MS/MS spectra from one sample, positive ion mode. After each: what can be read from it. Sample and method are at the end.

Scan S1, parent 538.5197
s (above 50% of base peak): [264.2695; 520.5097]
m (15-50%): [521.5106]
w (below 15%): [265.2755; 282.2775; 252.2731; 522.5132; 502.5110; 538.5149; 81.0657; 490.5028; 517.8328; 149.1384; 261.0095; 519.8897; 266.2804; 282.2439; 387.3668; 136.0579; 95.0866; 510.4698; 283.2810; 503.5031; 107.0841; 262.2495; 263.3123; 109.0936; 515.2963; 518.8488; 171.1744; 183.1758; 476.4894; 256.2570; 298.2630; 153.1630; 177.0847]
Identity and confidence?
Composition C34H68NO3+; not identified further. This scan alone may not settle the call. It comes off at 13.8 min.

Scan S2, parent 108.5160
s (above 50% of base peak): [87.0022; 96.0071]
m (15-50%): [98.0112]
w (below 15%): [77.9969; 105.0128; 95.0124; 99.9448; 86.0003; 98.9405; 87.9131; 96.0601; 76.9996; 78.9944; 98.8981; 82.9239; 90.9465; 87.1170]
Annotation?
No formula scored well. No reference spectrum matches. It comes off at 14.7 min.

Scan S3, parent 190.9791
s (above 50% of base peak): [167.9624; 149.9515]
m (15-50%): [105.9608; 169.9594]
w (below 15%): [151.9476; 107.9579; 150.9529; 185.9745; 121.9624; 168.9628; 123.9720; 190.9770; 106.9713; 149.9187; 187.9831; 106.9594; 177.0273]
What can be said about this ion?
Likely inorganic or metal-containing ion. Estimated probability 0.80. It comes off at 14.7 min.

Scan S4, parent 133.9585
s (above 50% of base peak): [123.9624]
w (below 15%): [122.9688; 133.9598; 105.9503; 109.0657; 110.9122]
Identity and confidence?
Likely inorganic or metal-containing ion. Estimated probability 0.80. It comes off at 14.0 min.

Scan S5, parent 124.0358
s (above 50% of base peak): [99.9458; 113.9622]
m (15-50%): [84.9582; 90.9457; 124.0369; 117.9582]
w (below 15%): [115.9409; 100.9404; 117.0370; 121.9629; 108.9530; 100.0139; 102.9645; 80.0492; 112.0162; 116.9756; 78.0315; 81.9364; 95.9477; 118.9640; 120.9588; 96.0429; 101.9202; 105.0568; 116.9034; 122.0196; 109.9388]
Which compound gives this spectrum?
Likely inorganic or metal-containing ion. Estimated probability 0.80. It comes off at 15.0 min.

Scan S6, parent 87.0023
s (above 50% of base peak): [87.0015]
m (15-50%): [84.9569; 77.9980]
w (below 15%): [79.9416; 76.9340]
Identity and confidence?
Likely inorganic or metal-containing ion. Estimated probability 0.80. It comes off at 15.0 min.

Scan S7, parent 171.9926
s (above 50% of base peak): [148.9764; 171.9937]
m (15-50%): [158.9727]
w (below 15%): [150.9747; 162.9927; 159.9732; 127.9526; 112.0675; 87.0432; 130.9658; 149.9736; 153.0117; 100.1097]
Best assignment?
Likely inorganic or metal-containing ion. Estimated probability 0.80. It comes off at 14.6 min.

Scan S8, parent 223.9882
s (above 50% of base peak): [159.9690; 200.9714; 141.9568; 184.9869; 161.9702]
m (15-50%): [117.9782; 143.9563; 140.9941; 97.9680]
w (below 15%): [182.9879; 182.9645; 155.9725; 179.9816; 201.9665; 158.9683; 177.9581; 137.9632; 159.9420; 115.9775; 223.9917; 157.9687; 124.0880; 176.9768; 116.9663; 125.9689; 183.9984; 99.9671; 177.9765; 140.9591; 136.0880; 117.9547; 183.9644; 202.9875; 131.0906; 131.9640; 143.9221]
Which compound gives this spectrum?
Likely inorganic or metal-containing ion. Estimated probability 0.80. It comes off at 14.7 min.

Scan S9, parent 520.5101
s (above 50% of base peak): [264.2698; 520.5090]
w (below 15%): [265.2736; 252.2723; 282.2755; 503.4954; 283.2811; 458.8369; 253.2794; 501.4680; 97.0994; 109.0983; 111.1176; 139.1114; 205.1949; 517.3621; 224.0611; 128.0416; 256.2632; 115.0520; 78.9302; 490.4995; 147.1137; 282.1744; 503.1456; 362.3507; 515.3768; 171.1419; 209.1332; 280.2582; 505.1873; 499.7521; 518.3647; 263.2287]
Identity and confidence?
Composition C34H66NO2+; not identified further. This scan alone may not settle the call. It comes off at 13.9 min.

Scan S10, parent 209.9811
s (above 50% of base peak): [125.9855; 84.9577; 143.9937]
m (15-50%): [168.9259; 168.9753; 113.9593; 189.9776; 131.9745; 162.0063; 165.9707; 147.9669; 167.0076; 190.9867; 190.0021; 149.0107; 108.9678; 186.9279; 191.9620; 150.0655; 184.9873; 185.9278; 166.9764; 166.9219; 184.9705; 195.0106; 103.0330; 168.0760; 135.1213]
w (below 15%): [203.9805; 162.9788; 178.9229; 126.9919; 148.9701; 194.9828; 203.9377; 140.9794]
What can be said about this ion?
Likely inorganic or metal-containing ion. Estimated probability 0.65. It comes off at 15.0 min.

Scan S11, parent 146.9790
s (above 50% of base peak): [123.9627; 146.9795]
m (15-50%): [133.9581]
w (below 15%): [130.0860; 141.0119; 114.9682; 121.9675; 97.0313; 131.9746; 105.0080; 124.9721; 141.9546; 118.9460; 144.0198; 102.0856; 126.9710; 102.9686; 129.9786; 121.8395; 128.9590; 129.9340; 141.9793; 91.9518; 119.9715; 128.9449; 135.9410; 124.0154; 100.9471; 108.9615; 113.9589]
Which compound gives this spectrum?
Likely inorganic or metal-containing ion. This scan alone may not settle the call. Estimated probability 0.78. It comes off at 14.9 min.

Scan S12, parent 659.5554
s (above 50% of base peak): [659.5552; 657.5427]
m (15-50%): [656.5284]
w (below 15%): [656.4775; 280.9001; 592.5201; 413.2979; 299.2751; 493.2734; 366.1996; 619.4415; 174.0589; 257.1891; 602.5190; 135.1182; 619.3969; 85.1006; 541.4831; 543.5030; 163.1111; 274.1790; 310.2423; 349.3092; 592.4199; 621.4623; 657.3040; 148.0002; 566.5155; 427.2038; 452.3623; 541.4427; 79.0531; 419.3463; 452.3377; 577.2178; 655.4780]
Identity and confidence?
Likely inorganic or metal-containing ion. This scan alone may not settle the call. Estimated probability 0.77. It comes off at 13.5 min.

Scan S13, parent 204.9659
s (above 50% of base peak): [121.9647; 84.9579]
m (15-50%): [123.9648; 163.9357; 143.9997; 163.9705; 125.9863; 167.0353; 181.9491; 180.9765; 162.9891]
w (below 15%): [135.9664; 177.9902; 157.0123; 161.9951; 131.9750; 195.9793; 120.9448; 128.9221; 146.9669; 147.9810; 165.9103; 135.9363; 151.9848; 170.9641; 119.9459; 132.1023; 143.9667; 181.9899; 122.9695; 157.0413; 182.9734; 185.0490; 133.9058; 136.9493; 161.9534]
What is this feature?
Likely inorganic or metal-containing ion. Estimated probability 0.65. It comes off at 15.0 min.

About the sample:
Source: Mus musculus
Mass spectrometer: maXis
Sample: method: reverse phase C18, ESI positive, maXis Impact HD; material: feces; strain: C57Bl/6; health: NASH, obesity, no IgA; extract: ethanol-water (9:1); time: 6 months; antibiotics: none; genotype: Iga knockout; treatment: high-fat diet
Title: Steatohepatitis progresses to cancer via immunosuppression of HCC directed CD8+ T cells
